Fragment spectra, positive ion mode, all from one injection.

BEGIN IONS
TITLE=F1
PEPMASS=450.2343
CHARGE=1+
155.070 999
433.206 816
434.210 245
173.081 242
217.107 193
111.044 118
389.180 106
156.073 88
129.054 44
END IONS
Likely 1,4,7,14,17,20-hexaoxacyclohexacosane-8,13,21,26-tetrone, O=C1CCCCC(=O)OCCOCCOC(=O)CCCCC(=O)OCCOCCO1 (C20H32O10, [M+NH4]+). Likely class: Carboxylic acids and derivatives. Confidence 0.74. RT 644 s.
Possible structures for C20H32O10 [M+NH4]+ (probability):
  1,4,7,14,17,20-hexaoxacyclohexacosane-8,13,21,26-tetrone, O=C1CCCCC(=O)OCCOCCOC(=O)CCCCC(=O)OCCOCCO1 74%
  other 26%
Peak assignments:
  111.044: C6H7O2+
  129.054: C6H9O3+
  173.081: C8H13O4+
  217.107: C10H17O5+
  389.180: C18H29O9+
  433.206: C20H33O10+

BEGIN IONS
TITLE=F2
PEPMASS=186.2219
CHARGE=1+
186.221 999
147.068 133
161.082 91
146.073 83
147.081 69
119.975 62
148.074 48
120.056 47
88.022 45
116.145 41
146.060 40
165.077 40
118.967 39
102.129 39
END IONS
Best ion formula, uncertain: C12H28N+. Possibly formed in the source. RT 644 s.

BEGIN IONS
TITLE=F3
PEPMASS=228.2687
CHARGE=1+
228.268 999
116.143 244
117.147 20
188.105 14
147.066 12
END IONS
Best ion formula, uncertain: C15H34N+. This scan alone may not settle the call. Confidence 0.69. RT 645 s.
Peak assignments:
  116.143: C7H18N+
  228.268: C15H34N+ precursor

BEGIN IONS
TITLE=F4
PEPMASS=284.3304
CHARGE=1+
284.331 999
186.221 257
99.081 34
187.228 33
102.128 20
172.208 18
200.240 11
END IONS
Best ion formula, uncertain: C19H42N+. Confidence 0.77. RT 646 s.
Peak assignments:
  102.128: C6H16N+
  186.221: C12H28N+
  200.240: C13H30N+
  284.331: C19H42N+ precursor

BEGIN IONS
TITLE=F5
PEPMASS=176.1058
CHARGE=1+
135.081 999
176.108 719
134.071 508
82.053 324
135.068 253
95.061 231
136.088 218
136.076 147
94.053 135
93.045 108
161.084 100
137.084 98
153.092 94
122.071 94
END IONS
Best ion formula, uncertain: C11H14NO+. This scan alone may not settle the call. Confidence 0.67. RT 646 s.
Peak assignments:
  135.081: C9H11O+
  136.076: C8H10NO+
  176.108: C11H14NO+ precursor

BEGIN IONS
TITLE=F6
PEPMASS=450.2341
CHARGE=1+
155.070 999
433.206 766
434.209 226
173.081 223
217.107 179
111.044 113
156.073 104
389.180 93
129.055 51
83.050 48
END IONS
Likely 1,4,7,14,17,20-hexaoxacyclohexacosane-8,13,21,26-tetrone, O=C1CCCCC(=O)OCCOCCOC(=O)CCCCC(=O)OCCOCCO1 (C20H32O10, [M+NH4]+). Likely class: Carboxylic acids and derivatives. Confidence 0.74. RT 649 s.
Possible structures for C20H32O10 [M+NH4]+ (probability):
  1,4,7,14,17,20-hexaoxacyclohexacosane-8,13,21,26-tetrone, O=C1CCCCC(=O)OCCOCCOC(=O)CCCCC(=O)OCCOCCO1 74%
  other 26%
Peak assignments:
  83.050: C5H7O+
  111.044: C6H7O2+
  129.055: C6H9O3+
  173.081: C8H13O4+
  217.107: C10H17O5+
  389.180: C18H29O9+
  433.206: C20H33O10+

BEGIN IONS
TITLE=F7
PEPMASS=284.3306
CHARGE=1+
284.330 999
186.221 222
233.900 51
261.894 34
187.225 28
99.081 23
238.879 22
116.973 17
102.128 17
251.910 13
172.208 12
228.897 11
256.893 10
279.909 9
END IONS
Best ion formula, uncertain: C19H42N+. This scan alone may not settle the call. Confidence 0.74. RT 651 s.
Peak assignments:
  102.128: C6H16N+
  172.208: C11H26N+
  186.221: C12H28N+
  284.330: C19H42N+ precursor

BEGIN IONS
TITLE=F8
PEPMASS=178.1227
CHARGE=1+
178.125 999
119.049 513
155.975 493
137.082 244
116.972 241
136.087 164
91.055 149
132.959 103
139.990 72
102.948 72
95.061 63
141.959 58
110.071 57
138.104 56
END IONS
Best ion formula, uncertain: C11H16NO+. Confidence 0.76. RT 652 s.
Possible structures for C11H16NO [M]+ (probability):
  (2-formylphenyl)methyl-trimethylazanium, C[N+](C)(C)Cc1ccccc1C=O 15%
  (3-formylphenyl)methyl-trimethylazanium, C[N+](C)(C)Cc1cccc(C=O)c1 6%
  other 79%
Peak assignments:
  91.055: C7H7+
  119.049: C8H7O+
  178.125: C11H16NO+ precursor

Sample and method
Source: Homo sapiens
Mass spectrometer: Q Exactive
Study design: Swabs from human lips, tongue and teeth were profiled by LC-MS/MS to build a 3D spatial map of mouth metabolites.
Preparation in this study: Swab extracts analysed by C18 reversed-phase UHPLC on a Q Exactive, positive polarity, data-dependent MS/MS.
Material: mouth swab
Method: C18 RP-UHPLC, Q Exactive, positive mode
Study: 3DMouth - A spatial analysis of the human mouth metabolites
